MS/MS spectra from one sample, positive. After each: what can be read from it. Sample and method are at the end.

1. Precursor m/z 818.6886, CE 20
> 383.3674 100 "C28H47+"
> 706.7064 22
> 384.3766 20 "C28H48+•"
> 707.7074 20
> 384.3589 11
> 184.0645 11
> 109.1035 9
> 135.1207 8
> 397.3900 7
> 127.0399 7 "C6H7O3+"
> 401.2753 7
> 149.1323 7 "C11H17+"
> 161.1323 6 "C12H17+"
> 175.1478 6 "C13H19+"
> 239.2346 6
> 402.2771 5
> 147.1207 5
> 384.2946 5
Annotation: Tentatively CCCCCCCCCCCCCCCC(=O)OCC1OC(OC2CCC3(C)C(=CCC4C3CCC3(C)C(C(C)CCC(C)C(C)C)CCC43)C2)C(O)C(O)C1O or a related isomer (C50H88O7, [M+NH4]+). Likely class: Steroids and steroid derivatives. A better scan would help confirm this. Estimated probability 0.69. tR 360 s.
Structure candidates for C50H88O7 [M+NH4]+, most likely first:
- CCCCCCCCCCCCCCCC(=O)OCC1OC(OC2CCC3(C)C(=CCC4C3CCC3(C)C(C(C)CCC(C)C(C)C)CCC43)C2)C(O)C(O)C1O (0.35)
- none of these (0.65)

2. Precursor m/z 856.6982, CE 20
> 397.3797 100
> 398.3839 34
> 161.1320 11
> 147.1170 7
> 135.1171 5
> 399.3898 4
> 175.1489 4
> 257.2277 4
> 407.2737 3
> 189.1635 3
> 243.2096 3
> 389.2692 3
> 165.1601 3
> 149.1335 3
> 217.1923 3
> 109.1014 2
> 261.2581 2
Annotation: Tentatively CCCCCC=CCC=CCCCCCCCC(=O)OCC1OC(OC2CCC3(C)C(=CCC4C3CCC3(C)C(C(C)CCC(CC)C(C)C)CCC43)C2)C(O)C(O)C1O or a related isomer (C53H90O7, [M+NH4]+). tR 360 s.

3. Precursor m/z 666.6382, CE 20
> 648.6303 100 "C42H82NO3+ (loss of H2O)"
> 262.2601 52
> 649.6313 39
> 298.2666 34 "C22H34+•"
> 245.2254 12 "C18H29+"
> 630.6259 12
> 630.5897 12
> 280.2663 10
> 299.2880 8
> 317.2862 8
> 368.3883 8 "C24H50NO+"
> 137.1346 7
> 280.0100 7
> 369.3848 6
> 319.2936 6
> 453.4340 6
> 632.6215 6
> 163.1461 6
Annotation: A weak lead: Cer 42:1;O3, C42H83NO4, [M+H]+. Estimated probability 0.58. tR 360 s.

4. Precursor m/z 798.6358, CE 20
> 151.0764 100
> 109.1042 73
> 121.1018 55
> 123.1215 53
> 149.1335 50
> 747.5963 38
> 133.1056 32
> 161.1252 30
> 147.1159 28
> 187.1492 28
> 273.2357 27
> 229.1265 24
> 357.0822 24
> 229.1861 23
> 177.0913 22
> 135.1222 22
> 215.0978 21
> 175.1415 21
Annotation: By mass alone: 147.1159 C11H15+. tR 360 s.

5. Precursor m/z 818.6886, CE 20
> 383.3694 100 "C28H47+"
> 383.3507 40 "C24H47O3+"
> 384.3689 21
> 706.6996 13
> 147.1187 11
> 401.2920 10
> 161.1328 10 "C12H17+"
> 707.7044 10
> 175.1362 8
> 175.1479 6 "C13H19+"
> 121.0989 6
> 184.0783 6
> 383.2805 6 "C22H39O5+"
> 149.1325 5 "C11H17+"
> 706.7241 5
> 203.1768 5
> 179.1780 5
> 135.1156 5
Annotation: Tentatively CCCCCCCCCCCCCCCC(=O)OCC1OC(OC2CCC3(C)C(=CCC4C3CCC3(C)C(C(C)CCC(C)C(C)C)CCC43)C2)C(O)C(O)C1O or a related isomer (C50H88O7, [M+NH4]+). Likely class: Steroids and steroid derivatives. A better scan would help confirm this. Estimated probability 0.69. tR 360 s.
Structure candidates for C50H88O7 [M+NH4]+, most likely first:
- CCCCCCCCCCCCCCCC(=O)OCC1OC(OC2CCC3(C)C(=CCC4C3CCC3(C)C(C(C)CCC(C)C(C)C)CCC43)C2)C(O)C(O)C1O (0.39)
- none of these (0.61)

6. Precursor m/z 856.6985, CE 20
> 397.3820 100 "C29H49+"
> 398.3842 36
> 161.1312 5
> 147.1179 5
> 135.1180 4
> 149.1315 4
> 175.1482 4
> 407.2757 3
> 399.3867 3
> 287.2748 3
> 257.2280 3
> 389.2672 3
> 261.2536 3
> 203.1774 3
> 243.2028 2
> 109.1015 2
> 189.1659 2
> 184.0738 2
Annotation: Tentatively CCCCCC=CCC=CCCCCCCCC(=O)OCC1OC(OC2CCC3(C)C(=CCC4C3CCC3(C)C(C(C)CCC(CC)C(C)C)CCC43)C2)C(O)C(O)C1O or a related isomer (C53H90O7, [M+NH4]+). Likely class: Steroids and steroid derivatives. Estimated probability 0.63. tR 361 s.
Structure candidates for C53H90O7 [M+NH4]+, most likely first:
- CCCCCC=CCC=CCCCCCCCC(=O)OCC1OC(OC2CCC3(C)C(=CCC4C3CCC3(C)C(C(C)CCC(CC)C(C)C)CCC43)C2)C(O)C(O)C1O (0.63)
- CCCCCC=CCC=CCCCCCCCC(=O)OC1C(O)C(CO)OC(OC2CCC3(C)C(=CCC4C3CCC3(C)C(C(C)CCC(CC)C(C)C)CCC43)C2)C1O (0.09)
- none of these (0.28)

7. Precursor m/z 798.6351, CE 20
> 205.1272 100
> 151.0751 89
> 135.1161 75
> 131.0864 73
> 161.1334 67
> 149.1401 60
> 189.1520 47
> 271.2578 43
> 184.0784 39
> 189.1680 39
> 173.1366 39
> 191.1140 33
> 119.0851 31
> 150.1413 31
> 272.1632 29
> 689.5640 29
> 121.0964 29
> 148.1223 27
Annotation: By mass alone: 161.1334 C12H17+, 149.1401 C5H17N4O+, 131.0864 C10H11+, 119.0851 C9H11+. tR 362 s.

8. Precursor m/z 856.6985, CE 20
> 397.3811 100 "C29H49+"
> 398.3804 38 "C28H48N+"
> 161.1357 11
> 135.1198 6
> 189.1647 5 "C14H21+"
> 856.7027 5 "precursor"
> 243.2055 5
> 175.1515 4
> 407.2789 4 "C24H39O5+"
> 147.1156 4
> 109.1037 4
> 151.1456 4
> 301.2835 4
> 184.0713 3
> 399.3878 3
> 371.2611 3
> 203.1736 3
> 229.1948 3
Annotation: The ion is C53H94NO7+. Likely class: Steroids and steroid derivatives. A better scan would help confirm this. Estimated probability 0.95. tR 362 s.

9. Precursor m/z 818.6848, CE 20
> 383.3678 100 "C28H47+"
> 384.3718 35
> 161.1326 9 "C12H17+"
> 706.7122 8
> 401.2932 7
> 215.1798 6 "C16H23+"
> 175.1424 6
> 147.1158 5
> 135.1195 4
> 257.2320 4
> 233.2093 3
> 109.1007 3
> 123.1176 3
> 189.1627 3
> 243.2129 2
> 177.1684 2
> 385.3769 2
Annotation: Tentatively CCCCCCCCCCCCCCCC(=O)OCC1OC(OC2CCC3(C)C(=CCC4C3CCC3(C)C(C(C)CCC(C)C(C)C)CCC43)C2)C(O)C(O)C1O or a related isomer (C50H88O7, [M+NH4]+). Likely class: Steroids and steroid derivatives. A better scan would help confirm this. Estimated probability 0.69. tR 362 s.
Structure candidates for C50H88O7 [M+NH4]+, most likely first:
- CCCCCCCCCCCCCCCC(=O)OCC1OC(OC2CCC3(C)C(=CCC4C3CCC3(C)C(C(C)CCC(C)C(C)C)CCC43)C2)C(O)C(O)C1O (0.39)
- none of these (0.61)

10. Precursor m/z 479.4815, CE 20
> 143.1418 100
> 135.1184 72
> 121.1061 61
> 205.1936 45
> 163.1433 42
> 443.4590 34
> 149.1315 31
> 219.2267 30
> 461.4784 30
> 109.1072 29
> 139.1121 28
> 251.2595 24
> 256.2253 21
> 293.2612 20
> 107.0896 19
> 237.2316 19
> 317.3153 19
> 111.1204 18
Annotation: Best ion formula, uncertain: C32H63O2+. Much of the strong signal is not assigned to this ion. tR 362 s.

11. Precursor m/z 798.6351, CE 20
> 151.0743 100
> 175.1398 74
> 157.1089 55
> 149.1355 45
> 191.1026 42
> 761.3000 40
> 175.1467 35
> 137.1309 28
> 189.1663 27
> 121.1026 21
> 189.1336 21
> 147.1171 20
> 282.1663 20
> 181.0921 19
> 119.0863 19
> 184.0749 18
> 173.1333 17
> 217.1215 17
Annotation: By mass alone: 173.1333 C13H17+, 147.1171 C11H15+, 119.0863 C9H11+. tR 362 s.

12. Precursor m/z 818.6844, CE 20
> 383.3669 100 "C28H47+"
> 384.3679 21
> 147.1177 10 "C11H15+"
> 401.2881 7 "C22H41O6+"
> 247.2435 7 "C18H31+"
> 161.1327 7 "C12H17+"
> 135.1178 6
> 109.1050 6
> 706.6995 6
> 384.3328 4
> 184.0684 3
> 402.2873 3
> 229.1981 3
> 203.1719 3
> 385.3688 3
> 162.1382 2
> 233.2295 2
> 121.0946 2
Annotation: Tentatively CCCCCCCCCCCCCCCC(=O)OCC1OC(OC2CCC3(C)C(=CCC4C3CCC3(C)C(C(C)CCC(C)C(C)C)CCC43)C2)C(O)C(O)C1O or a related isomer (C50H88O7, [M+NH4]+). Likely class: Steroids and steroid derivatives. A better scan would help confirm this. Estimated probability 0.69. tR 363 s.
Structure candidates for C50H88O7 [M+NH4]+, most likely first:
- CCCCCCCCCCCCCCCC(=O)OCC1OC(OC2CCC3(C)C(=CCC4C3CCC3(C)C(C(C)CCC(C)C(C)C)CCC43)C2)C(O)C(O)C1O (0.39)
- none of these (0.61)

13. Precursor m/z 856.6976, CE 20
> 397.3830 100 "C29H49+"
> 398.3829 38
> 161.1264 9
> 184.0793 8
> 121.0951 8
> 135.1136 6
> 147.1143 6
> 676.6697 5
> 401.1160 4
> 243.2127 4
> 677.6728 4
> 184.0683 4
> 149.1314 4
> 203.1738 4
> 215.1766 3
> 175.1511 3
> 343.2335 3
> 673.6130 3
Annotation: C53H94NO7+; most likely C53H90O7 as [M+NH4]+. No structure assigned. Likely class: Steroids and steroid derivatives. Estimated probability 0.98. tR 363 s.
Structure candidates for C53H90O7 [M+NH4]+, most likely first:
- CCCCCC=CCC=CCCCCCCCC(=O)OCC1OC(OC2CCC3(C)C(=CCC4C3CCC3(C)C(C(C)CCC(CC)C(C)C)CCC43)C2)C(O)C(O)C1O (0.30)
- CCCCCCC=CCC=CCCCCCCCC(=O)OCC1OC(OC2CCC3(C)C(=CCC4C3CCC3(C)C(C(C)CCC(C)C(C)C)CCC43)C2)C(O)C(O)C1O (0.09)
- CCCCCCCCCC=CCCCCCCCC(=O)OCC1OC(OC2CCC3(C)C(=CCC4C3CCC3(C)C(C(C)C=CC(C)C(C)C)CCC43)C2)C(O)C(O)C1O (0.05)
- Isofucosterol 3-O-[6-O-(9-Octadecenoyl)-b-glucopyranoside], CC=C(CCC(C)C1CCC2C3CC=C4CC(OC5OC(COC(=O)CCCCCCCC=CCCCCCCCC)C(O)C(O)C5O)CCC4(C)C3CCC12C)C(C)C (0.05)
- C=C(C)C(CC)CCC(C)C1CCC2C3CC=C4CC(OC5OC(COC(=O)CCCCCCCC=CCCCCCCCC)C(O)C(O)C5O)CCC4(C)C3CCC12C (0.04)
- none of these (0.47)

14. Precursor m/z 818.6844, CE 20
> 383.3661 100 "C28H47+"
> 384.3672 21
> 135.1181 6
> 243.2149 5
> 401.2845 5 "C29H37O+"
> 147.1154 4
> 161.1293 4
> 175.1515 4
> 162.1275 4
> 121.1027 4
> 385.3748 4
> 185.0919 3
> 215.1814 3
> 383.2707 3
> 123.1150 3
> 184.0743 3
> 706.7084 3
> 203.1823 3
Annotation: Tentatively CCCCCCCCCCCCCCCC(=O)OCC1OC(OC2CCC3(C)C(=CCC4C3CCC3(C)C(C(C)CCC(C)C(C)C)CCC43)C2)C(O)C(O)C1O or a related isomer (C50H88O7, [M+NH4]+). Likely class: Steroids and steroid derivatives. A better scan would help confirm this. Estimated probability 0.69. tR 364 s.
Structure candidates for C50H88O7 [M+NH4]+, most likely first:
- CCCCCCCCCCCCCCCC(=O)OCC1OC(OC2CCC3(C)C(=CCC4C3CCC3(C)C(C(C)CCC(C)C(C)C)CCC43)C2)C(O)C(O)C1O (0.39)
- none of these (0.61)

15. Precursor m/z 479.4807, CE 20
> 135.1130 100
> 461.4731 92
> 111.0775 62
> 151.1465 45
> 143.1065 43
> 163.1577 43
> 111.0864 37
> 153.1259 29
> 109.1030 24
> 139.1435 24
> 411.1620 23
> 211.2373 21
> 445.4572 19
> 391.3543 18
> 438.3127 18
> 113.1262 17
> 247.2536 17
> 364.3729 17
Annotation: Best ion formula, uncertain: C32H63O2+. Much of the strong signal is not assigned to this ion. tR 365 s.

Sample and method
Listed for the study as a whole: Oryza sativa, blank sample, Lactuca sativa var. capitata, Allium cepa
Mass spectrometer: Waters Xevo G2 Q-Tof
Sample: growth med: soil (promix and vermiculite); tissue: leaf, stem; organism: Corchorus olitorius
Dataset: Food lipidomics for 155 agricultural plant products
